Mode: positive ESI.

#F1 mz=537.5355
strong (>30%): 282.2793 [C18H36NO+]
medium (5-30%): 299.3062 [C18H39N2O+] 283.2823 281.2914 280.2645 279.2786 [C18H35N2+]
weak (<5%): 517.4979 371.1693 363.1646 327.3351 307.1053 297.2920 263.0744 254.2443 219.2085 210.1493 175.0182 99.0389
Result: Tentatively N-[2-(hexadecanoylamino)ethyl]hexadecanamide, CCCCCCCCCCCCCCCC(=O)NCCNC(=O)CCCCCCCCCCCCCCC or a related isomer (C34H68N2O2, [M+H]+). This scan alone may not settle the call. tR 579 s.
Structure candidates for C34H68N2O2 [M+H]+, most likely first: N-[2-(hexadecanoylamino)ethyl]hexadecanamide, CCCCCCCCCCCCCCCC(=O)NCCNC(=O)CCCCCCCCCCCCCCC: 60% | other: 40%

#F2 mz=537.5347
strong (>30%): 282.2791 [C18H36NO+]
medium (5-30%): 299.3066 [C18H39N2O+] 283.2855 281.2952 [C18H37N2+]
weak (<5%): 534.5872 310.3101 300.3085 284.2856 280.2733 272.2532 254.2467 252.1051 245.1047 221.2246 133.1037
Result: Tentatively N-[2-(hexadecanoylamino)ethyl]hexadecanamide, CCCCCCCCCCCCCCCC(=O)NCCNC(=O)CCCCCCCCCCCCCCC or a related isomer (C34H68N2O2, [M+H]+). Class: Fatty Acyls. tR 582 s.
Structure candidates for C34H68N2O2 [M+H]+, most likely first: N-[2-(hexadecanoylamino)ethyl]hexadecanamide, CCCCCCCCCCCCCCCC(=O)NCCNC(=O)CCCCCCCCCCCCCCC: 51% | other: 49%

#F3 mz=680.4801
strong (>30%): 607.3898 [C38H56O4P+ loss of C4H11N] 551.3285 [C34H48O4P+] 495.2664 [C30H40O4P+]
medium (5-30%): 664.4529 663.4543 [C42H64O4P+ loss of NH3] 608.3972 [C38H57O4P+•] 553.3343 552.3303 497.2671 496.2698 439.2038 [C26H32O4P+]
weak (<5%): 665.4614 609.3955 440.2031 384.1360 383.1391 363.1783
Result: Likely Tris(2,4-di-tert-butylphenyl)phosphate, CC(C)(C)c1ccc(OP(=O)(Oc2ccc(C(C)(C)C)cc2C(C)(C)C)Oc2ccc(C(C)(C)C)cc2C(C)(C)C)c(C(C)(C)C)c1 (C42H63O4P, [M+NH4]+). Class: Organic phosphoric acids and derivatives. tR 587 s.
Structure candidates for C42H63O4P [M+NH4]+, most likely first: Tris(2,4-di-tert-butylphenyl)phosphate, CC(C)(C)c1ccc(OP(=O)(Oc2ccc(C(C)(C)C)cc2C(C)(C)C)Oc2ccc(C(C)(C)C)cc2C(C)(C)C)c(C(C)(C)C)c1: 80% | other: 20%

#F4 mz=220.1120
strong (>30%): 220.1134 [C16H14N+ (precursor)] 143.0736 [C10H9N+•]
medium (5-30%): 203.0883 202.0806 179.1085 161.0969 144.0750 137.0591 115.0524
weak (<5%): 218.0943 175.1064 165.0679 164.0838 146.0666 145.0609 135.0806 133.1005 133.0650 128.0600 116.0628 105.0686
Result: Ion C16H14N+, likely [M+H]+ of C16H13N; structure open. This spectrum alone may not be enough to confirm it. tR 364 s.
Structure candidates for C16H13N [M+H]+, most likely first: N-Phenyl-1-naphthylamine, c1ccc(Nc2cccc3ccccc23)cc1: 42% | N-Phenyl-2-naphthylamine, c1ccc(Nc2ccc3ccccc3c2)cc1: 20% | C1=CC(=CNc2ccc3ccccc3c2)C=C1: 3% | other: 35%

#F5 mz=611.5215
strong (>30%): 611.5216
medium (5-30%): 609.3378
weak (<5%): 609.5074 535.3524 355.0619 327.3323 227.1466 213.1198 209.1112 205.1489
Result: Reads as siloxane background ion. This scan alone may not settle the call. tR 579 s.

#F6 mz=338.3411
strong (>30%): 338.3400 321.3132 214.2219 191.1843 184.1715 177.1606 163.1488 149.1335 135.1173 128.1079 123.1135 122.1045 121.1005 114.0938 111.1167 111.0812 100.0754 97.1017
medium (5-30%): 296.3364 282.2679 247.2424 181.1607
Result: Tentatively the lipid FA 22:1 amide (C22H43NO, [M+H]+). tR 532 s.

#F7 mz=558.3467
strong (>30%): 505.3173 504.3155 [C29H46NO4S+ loss of 3 H2O] 379.2976
medium (5-30%): 506.3093 380.3049 361.2865 351.3114 281.2265 [C21H29+] 271.2095 [C16H31OS+] 255.2110 [C19H27+] 253.1942 [C19H25+] 250.1112 [C10H20NO4S+] 241.1963 239.1777 227.1801 [C17H23+] 213.1671 [C13H25S+] 199.1489 [C15H19+] 173.1328 [C13H17+] 159.1151 157.1031 145.1032 126.0207
Result: Tentatively CC(CCCC(C)C1CCC2C3C(O)CC4CC(O)CCC4(C)C3CC(O)C12C)C(=O)NCCS(=O)(=O)O or a related isomer (C29H51NO7S, [M+H]+). Class: Steroids and steroid derivatives. tR 288 s.
Structure candidates for C29H51NO7S [M+H]+, most likely first: CC(CCCC(C)C1CCC2C3C(O)CC4CC(O)CCC4(C)C3CC(O)C12C)C(=O)NCCS(=O)(=O)O: 42% | other: 58%

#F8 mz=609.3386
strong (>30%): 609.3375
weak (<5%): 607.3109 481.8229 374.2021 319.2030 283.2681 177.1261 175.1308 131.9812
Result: Ion formula probably C34H50NaO8+. This scan alone may not settle the call. tR 451 s.

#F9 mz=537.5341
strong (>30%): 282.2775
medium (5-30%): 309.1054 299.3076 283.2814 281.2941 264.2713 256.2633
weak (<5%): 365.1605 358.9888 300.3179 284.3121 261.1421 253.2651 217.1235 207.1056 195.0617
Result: Ion formula probably C34H69N2O2+. This scan alone may not settle the call. tR 540 s.

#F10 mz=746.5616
strong (>30%): 133.0860 [C6H13O3+]
medium (5-30%): 746.5709 [C37H80NO13+ (precursor)] 620.4463 619.4257 599.1896 598.6732 547.3224 455.1340 327.2020 [C14H31O8+] 222.1421 221.1399 184.0749 [C12H10NO+] 177.1097 134.0896
Result: Ion C37H80NO13+, likely [M+NH4]+ of C37H76O13; structure open. This scan alone may not settle the call. tR 405 s.

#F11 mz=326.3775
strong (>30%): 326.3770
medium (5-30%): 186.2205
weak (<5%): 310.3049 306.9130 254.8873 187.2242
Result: Tentatively Didecyl-dimethylammonium, CCCCCCCCCC[N+](C)(C)CCCCCCCCCC or a related isomer (C22H48N, [M]+). tR 396 s.

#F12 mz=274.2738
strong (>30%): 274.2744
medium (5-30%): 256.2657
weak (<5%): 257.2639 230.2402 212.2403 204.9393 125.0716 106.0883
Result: Ion formula C16H36NO2+; adduct and structure open. This scan alone may not settle the call. tR 286 s.

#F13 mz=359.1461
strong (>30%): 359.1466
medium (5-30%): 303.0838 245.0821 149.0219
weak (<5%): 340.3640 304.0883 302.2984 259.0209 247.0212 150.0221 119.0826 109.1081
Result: Precursor loses C4H8 to 303.0838. tR 379 s.

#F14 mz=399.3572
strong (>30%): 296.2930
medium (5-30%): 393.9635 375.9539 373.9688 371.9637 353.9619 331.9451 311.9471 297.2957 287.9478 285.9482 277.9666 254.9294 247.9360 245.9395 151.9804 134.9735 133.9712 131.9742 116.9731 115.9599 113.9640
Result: Ion formula probably C23H47N2O3+. Much of the strong signal is not assigned to this ion. tR 350 s.

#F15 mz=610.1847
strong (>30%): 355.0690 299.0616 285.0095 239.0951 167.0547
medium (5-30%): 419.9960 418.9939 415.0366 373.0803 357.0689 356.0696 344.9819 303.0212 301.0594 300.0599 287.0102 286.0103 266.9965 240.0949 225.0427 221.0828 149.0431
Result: Reads as siloxane background ion. This scan alone may not settle the call. tR 583 s.

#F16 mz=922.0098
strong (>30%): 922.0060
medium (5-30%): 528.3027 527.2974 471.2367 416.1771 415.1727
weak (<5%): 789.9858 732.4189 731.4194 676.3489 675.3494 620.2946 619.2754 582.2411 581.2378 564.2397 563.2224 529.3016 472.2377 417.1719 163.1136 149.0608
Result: Reads as siloxane background ion. This scan alone may not settle the call. tR 515 s.

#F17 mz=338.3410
strong (>30%): 256.2629 [C16H34NO+ loss of C6H10]
medium (5-30%): 338.3420 [C22H44NO+ (precursor)] 257.2664
weak (<5%): 158.1561 102.0917
Result: [M+H]+ of C22H43NO; probably N-cyclohexylhexadecanamide, CCCCCCCCCCCCCCCC(=O)NC1CCCCC1 or a near isomer. tR 484 s.
Structure candidates for C22H43NO [M+H]+, most likely first: N-cyclohexylhexadecanamide, CCCCCCCCCCCCCCCC(=O)NC1CCCCC1: 75% | other: 25%

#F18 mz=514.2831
strong (>30%): 353.2468 [C24H33O2+] 335.2371 [C24H31O+]
medium (5-30%): 478.2603 [C26H40NO5S+ loss of 2 H2O] 461.2556 460.2524 [C26H38NO4S+ loss of 3 H2O] 354.2541 336.2399 317.2256 [C24H29+] 293.2275 253.1588 [C18H21O+] 235.1490 [C18H19+] 227.1430 [C16H19O+] 225.1646 [C17H21+] 223.1500 211.1475 [C16H19+] 209.1316 [C16H17+] 208.0636 [C7H14NO4S+] 199.1465 185.1340 183.1167 [C14H15+] 157.1014 [C12H13+] 126.0222 [C2H8NO3S+]
Result: Likely 7-oxo-taurodeoxycholate, CC(CCC(=O)NCCS(=O)(=O)O)C1CCC2C3C(=O)CC4CC(O)CCC4(C)C3CC(O)C12C (C26H43NO7S, [M+H]+). tR 236 s.
Structure candidates for C26H43NO7S [M+H]+, most likely first: 7-oxo-taurodeoxycholate, CC(CCC(=O)NCCS(=O)(=O)O)C1CCC2C3C(=O)CC4CC(O)CCC4(C)C3CC(O)C12C: 70% | other: 30%

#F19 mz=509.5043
strong (>30%): 283.2828 282.2791 [C18H36NO+] 254.2477 [C16H32NO+]
medium (5-30%): 310.3127 299.3062 [C18H39N2O+] 281.2967 271.2766 255.2503 253.2646 [C16H33N2+] 226.2165 [C14H28NO+]
weak (<5%): 309.3260 301.3284 300.3102 284.2830 256.2606 227.2182
Result: Tentatively N-[2-(tetradecanoylamino)ethyl]hexadecanamide, CCCCCCCCCCCCCCCC(=O)NCCNC(=O)CCCCCCCCCCCCC or a related isomer (C32H64N2O2, [M+H]+). Class: Fatty Acyls. tR 553 s.
Structure candidates for C32H64N2O2 [M+H]+, most likely first: N-[2-(tetradecanoylamino)ethyl]hexadecanamide, CCCCCCCCCCCCCCCC(=O)NCCNC(=O)CCCCCCCCCCCCC: 50% | other: 50%

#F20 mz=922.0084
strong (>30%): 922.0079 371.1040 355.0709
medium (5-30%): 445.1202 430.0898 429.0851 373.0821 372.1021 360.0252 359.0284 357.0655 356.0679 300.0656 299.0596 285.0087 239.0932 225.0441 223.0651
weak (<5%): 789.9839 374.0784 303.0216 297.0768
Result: Reads as siloxane background ion. tR 579 s.

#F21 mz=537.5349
strong (>30%): 282.2787 [C18H36NO+]
medium (5-30%): 300.3108 299.3062 [C18H39N2O+] 283.2826 281.2928
weak (<5%): 461.3956 310.3125 307.1138 295.1485 280.2722 254.2448 253.2630
Result: Tentatively N-[2-(hexadecanoylamino)ethyl]hexadecanamide, CCCCCCCCCCCCCCCC(=O)NCCNC(=O)CCCCCCCCCCCCCCC or a related isomer (C34H68N2O2, [M+H]+). This scan alone may not settle the call. tR 584 s.
Structure candidates for C34H68N2O2 [M+H]+, most likely first: N-[2-(hexadecanoylamino)ethyl]hexadecanamide, CCCCCCCCCCCCCCCC(=O)NCCNC(=O)CCCCCCCCCCCCCCC: 58% | other: 42%

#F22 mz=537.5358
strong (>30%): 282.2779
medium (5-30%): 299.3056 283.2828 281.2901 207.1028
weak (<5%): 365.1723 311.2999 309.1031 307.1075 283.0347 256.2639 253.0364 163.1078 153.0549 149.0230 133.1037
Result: Ion formula C34H69N2O2+; adduct and structure open. This scan alone may not settle the call. tR 539 s.

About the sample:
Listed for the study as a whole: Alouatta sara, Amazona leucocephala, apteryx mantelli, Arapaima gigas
MS platform: maXis
Material: gall bladder
Order: squamata
Extract: methanol (100%)
Method: positive ESI, C18, maXis qTOF
Dataset: BileAcid - AnimalExtracts 88 positive
